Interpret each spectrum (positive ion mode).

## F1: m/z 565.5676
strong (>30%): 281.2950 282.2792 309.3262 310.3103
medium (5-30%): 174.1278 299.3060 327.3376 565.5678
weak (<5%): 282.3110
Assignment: [M+H]+ of C36H72N2O2; probably N-[2-(hexadecanoylamino)ethyl]octadecanamide, CCCCCCCCCCCCCCCCCC(=O)NCCNC(=O)CCCCCCCCCCCCCCC or a near isomer. Class: Fatty Acyls. RT 11.2 min.
Peak assignments: 174.1278 C12H16N+; 281.2950 C18H37N2+; 282.2792 C18H36NO+; 299.3060 C18H39N2O+; 309.3262 C20H41N2+; 310.3103 C20H40NO+; 327.3376 C20H43N2O+; 565.5678 C36H73N2O2+ precursor
Structure candidates for C36H72N2O2 [M+H]+, most likely first: N-[2-(hexadecanoylamino)ethyl]octadecanamide, CCCCCCCCCCCCCCCCCC(=O)NCCNC(=O)CCCCCCCCCCCCCCC 73%; none of these 27%

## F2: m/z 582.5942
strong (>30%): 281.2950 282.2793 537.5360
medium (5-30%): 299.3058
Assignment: [M+NH4]+ of C36H72N2O2; a weak lead is N-[2-(hexadecanoylamino)ethyl]octadecanamide, CCCCCCCCCCCCCCCCCC(=O)NCCNC(=O)CCCCCCCCCCCCCCC or something close to it. RT 11.3 min.
Peak assignments: 281.2950 C18H37N2+; 282.2793 C18H36NO+; 299.3058 C18H39N2O+; 537.5360 C34H69N2O2+ (loss of C2H7N)
Structure candidates for C36H72N2O2 [M+NH4]+, most likely first: N-[2-(hexadecanoylamino)ethyl]octadecanamide, CCCCCCCCCCCCCCCCCC(=O)NCCNC(=O)CCCCCCCCCCCCCCC 65%; none of these 35%

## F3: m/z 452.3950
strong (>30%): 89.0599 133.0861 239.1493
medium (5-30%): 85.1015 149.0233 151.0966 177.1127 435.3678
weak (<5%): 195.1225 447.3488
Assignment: [M+NH4]+ of C24H50O6; probably CCCCCCCCCCCCCCOCCOCCOCCOCCOCCO or a near isomer. Class: Organooxygen compounds. RT 11.3 min.
Peak assignments: 85.1015 C6H13+; 151.0966 C6H15O4+; 195.1225 C8H19O5+; 239.1493 C10H23O6+; 435.3678 C24H51O6+ (loss of NH3)
Structure candidates for C24H50O6 [M+NH4]+, most likely first: CCCCCCCCCCCCCCOCCOCCOCCOCCOCCO 74%; none of these 26%

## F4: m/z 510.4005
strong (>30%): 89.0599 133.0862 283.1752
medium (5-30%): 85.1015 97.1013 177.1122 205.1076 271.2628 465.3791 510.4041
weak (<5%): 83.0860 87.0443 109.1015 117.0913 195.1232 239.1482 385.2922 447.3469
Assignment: Ion C26H56NO8+, likely [M+NH4]+ of C26H52O8; structure open. RT 11.3 min.
Peak assignments: 85.1015 C6H13+; 89.0599 C4H9O2+; 97.1013 C7H13+; 133.0862 C6H13O3+; 177.1122 C8H17O4+; 205.1076 C9H17O5+; 271.2628 C17H35O2+; 283.1752 C12H27O7+; 465.3791 C25H53O7+ (loss of CH3NO); 510.4041 C26H56NO8+ precursor

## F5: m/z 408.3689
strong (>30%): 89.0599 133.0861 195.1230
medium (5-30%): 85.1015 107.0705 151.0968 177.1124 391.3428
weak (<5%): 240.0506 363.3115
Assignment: [M+NH4]+ of C22H46O5; a weak lead is 2-[2-[2-(2-tetradecoxyethoxy)ethoxy]ethoxy]ethanol, CCCCCCCCCCCCCCOCCOCCOCCOCCO or something close to it. Class: Organooxygen compounds. RT 11.3 min.
Peak assignments: 85.1015 C6H13+; 107.0705 C4H11O3+; 151.0968 C6H15O4+; 195.1230 C8H19O5+; 391.3428 C22H47O5+ (loss of NH3)
Structure candidates for C22H46O5 [M+NH4]+, most likely first: 2-[2-[2-(2-tetradecoxyethoxy)ethoxy]ethoxy]ethanol, CCCCCCCCCCCCCCOCCOCCOCCOCCO 63%; none of these 37%

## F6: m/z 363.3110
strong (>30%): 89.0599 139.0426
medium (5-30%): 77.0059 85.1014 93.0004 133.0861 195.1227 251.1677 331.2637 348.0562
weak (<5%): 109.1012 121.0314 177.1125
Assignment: Ion formula C20H43O5+; adduct and structure open. RT 11.3 min.

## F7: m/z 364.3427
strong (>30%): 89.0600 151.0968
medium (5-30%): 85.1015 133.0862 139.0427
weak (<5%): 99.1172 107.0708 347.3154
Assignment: [M+NH4]+ of C20H42O4; a weak lead is 2-[2-(2-tetradecoxyethoxy)ethoxy]ethanol, CCCCCCCCCCCCCCOCCOCCOCCO or something close to it. Class: Organooxygen compounds. RT 11.3 min.
Peak assignments: 85.1015 C6H13+; 107.0708 C4H11O3+; 151.0968 C6H15O4+
Structure candidates for C20H42O4 [M+NH4]+, most likely first: 2-[2-(2-tetradecoxyethoxy)ethoxy]ethanol, CCCCCCCCCCCCCCOCCOCCOCCO 61%; none of these 39%

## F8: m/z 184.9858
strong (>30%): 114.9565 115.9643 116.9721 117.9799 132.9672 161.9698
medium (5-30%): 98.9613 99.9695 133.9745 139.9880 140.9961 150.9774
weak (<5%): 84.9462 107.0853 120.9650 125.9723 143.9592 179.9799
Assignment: Likely inorganic or metal-containing ion. RT 11.3 min.

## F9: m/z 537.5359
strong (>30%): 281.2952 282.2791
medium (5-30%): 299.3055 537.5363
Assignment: [M+H]+ of C34H68N2O2; probably N-[2-(hexadecanoylamino)ethyl]hexadecanamide, CCCCCCCCCCCCCCCC(=O)NCCNC(=O)CCCCCCCCCCCCCCC or a near isomer. Class: Fatty Acyls. RT 11.4 min.
Peak assignments: 281.2952 C18H37N2+; 282.2791 C18H36NO+; 299.3055 C18H39N2O+; 537.5363 C34H69N2O2+ precursor
Structure candidates for C34H68N2O2 [M+H]+, most likely first: N-[2-(hexadecanoylamino)ethyl]hexadecanamide, CCCCCCCCCCCCCCCC(=O)NCCNC(=O)CCCCCCCCCCCCCCC 73%; 2-hexyl-N-[2-(2-hexyldecanoylamino)ethyl]decanamide, CCCCCCCCC(CCCCCC)C(=O)NCCNC(=O)C(CCCCCC)CCCCCCCC 4%; none of these 23%

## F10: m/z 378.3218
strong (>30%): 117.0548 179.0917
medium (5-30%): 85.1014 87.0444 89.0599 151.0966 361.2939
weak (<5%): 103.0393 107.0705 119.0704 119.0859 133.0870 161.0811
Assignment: [M+NH4]+ of C20H40O5; a weak lead is methyl 2-[2-(2-tridecoxyethoxy)ethoxy]acetate, CCCCCCCCCCCCCOCCOCCOCC(=O)OC or something close to it. RT 11.2 min.
Peak assignments: 85.1014 C6H13+; 87.0444 C4H7O2+; 117.0548 C5H9O3+; 151.0966 C6H15O4+; 179.0917 C7H15O5+; 361.2939 C20H41O5+ (loss of NH3)
Structure candidates for C20H40O5 [M+NH4]+, most likely first: methyl 2-[2-(2-tridecoxyethoxy)ethoxy]acetate, CCCCCCCCCCCCCOCCOCCOCC(=O)OC 54%; none of these 46%

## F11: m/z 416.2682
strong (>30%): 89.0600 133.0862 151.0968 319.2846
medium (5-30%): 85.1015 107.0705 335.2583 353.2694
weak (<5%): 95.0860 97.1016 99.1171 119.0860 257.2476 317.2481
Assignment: [M+NH4]+ of C18H38O7S; a weak lead is 2-[2-(2-dodecoxyethoxy)ethoxy]ethyl hydrogen sulfate, CCCCCCCCCCCCOCCOCCOCCOS(=O)(=O)O or something close to it. Class: Organic sulfuric acids and derivatives. RT 11.2 min.
Peak assignments: 85.1015 C6H13+; 89.0600 C4H9O2+; 107.0705 C4H11O3+; 133.0862 C6H13O3+; 151.0968 C6H15O4+; 319.2846 C18H39O4+ (loss of H3NO3S)
Structure candidates for C18H38O7S [M+NH4]+, most likely first: 2-[2-(2-dodecoxyethoxy)ethoxy]ethyl hydrogen sulfate, CCCCCCCCCCCCOCCOCCOCCOS(=O)(=O)O 70%; none of these 30%

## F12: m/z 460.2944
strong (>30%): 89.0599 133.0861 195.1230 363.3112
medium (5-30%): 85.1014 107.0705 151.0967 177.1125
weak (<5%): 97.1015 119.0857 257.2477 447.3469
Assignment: [M+NH4]+ of C20H42O8S; probably CCCCCCCCCCCCOCCOCCOCCOCCOS(=O)(=O)O or a near isomer. Class: Organic sulfuric acids and derivatives. RT 11.3 min.
Peak assignments: 85.1014 C6H13+; 89.0599 C4H9O2+; 107.0705 C4H11O3+; 133.0861 C6H13O3+; 151.0967 C6H15O4+; 177.1125 C8H17O4+; 195.1230 C8H19O5+; 257.2477 C16H33O2+; 363.3112 C20H43O5+ (loss of H3NO3S)
Structure candidates for C20H42O8S [M+NH4]+, most likely first: CCCCCCCCCCCCOCCOCCOCCOCCOS(=O)(=O)O 75%; none of these 25%

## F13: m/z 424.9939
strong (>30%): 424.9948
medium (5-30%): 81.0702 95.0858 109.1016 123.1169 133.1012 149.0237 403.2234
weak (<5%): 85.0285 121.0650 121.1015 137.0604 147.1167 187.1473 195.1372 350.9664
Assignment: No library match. No confident formula. Fragments with one fitting formula: 147.1167 C11H15+, 137.0604 C8H9O2+, 133.1012 C10H13+, 123.1169 C9H15+, 121.1015 C9H13+, 121.0650 C8H9O+, 109.1016 C8H13+, 95.0858 C7H11+, 85.0285 C4H5O2+, 81.0702 C6H9+. RT 11.2 min.

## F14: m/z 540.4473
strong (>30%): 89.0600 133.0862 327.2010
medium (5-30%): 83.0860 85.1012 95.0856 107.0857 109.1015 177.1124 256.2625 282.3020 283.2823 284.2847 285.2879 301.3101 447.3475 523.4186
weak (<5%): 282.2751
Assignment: Ion C28H62NO8+, likely [M+NH4]+ of C28H58O8; structure open. Class: Organooxygen compounds. This scan alone may not settle the call. RT 11.3 min.
Peak assignments: 83.0860 C6H11+; 85.1012 C6H13+; 95.0856 C7H11+; 107.0857 C8H11+; 109.1015 C8H13+; 301.3101 C19H41O2+; 327.2010 C14H31O8+
Structure candidates for C28H58O8 [M+NH4]+, most likely first: CCCCCCCCCCCCCCOCCOCCOCCOCCOCCOCCOCCO 47%; none of these 53%

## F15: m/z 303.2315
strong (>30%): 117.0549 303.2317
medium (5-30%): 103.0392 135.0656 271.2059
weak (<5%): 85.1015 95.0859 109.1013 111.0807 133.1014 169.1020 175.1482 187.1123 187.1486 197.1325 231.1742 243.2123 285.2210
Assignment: Ion formula probably C20H31O2+. RT 11.2 min.

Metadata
Source given for the study: environmental samples
Mass spectrometer: Q-Exactive
Study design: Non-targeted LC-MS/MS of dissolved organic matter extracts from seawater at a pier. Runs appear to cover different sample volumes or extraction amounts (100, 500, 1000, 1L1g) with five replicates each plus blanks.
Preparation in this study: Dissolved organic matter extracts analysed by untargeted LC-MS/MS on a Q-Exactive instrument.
Method: Q-Exactive LC-MS/MS
Material: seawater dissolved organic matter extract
Title: DOM Scripps Pier - 02162016
Repository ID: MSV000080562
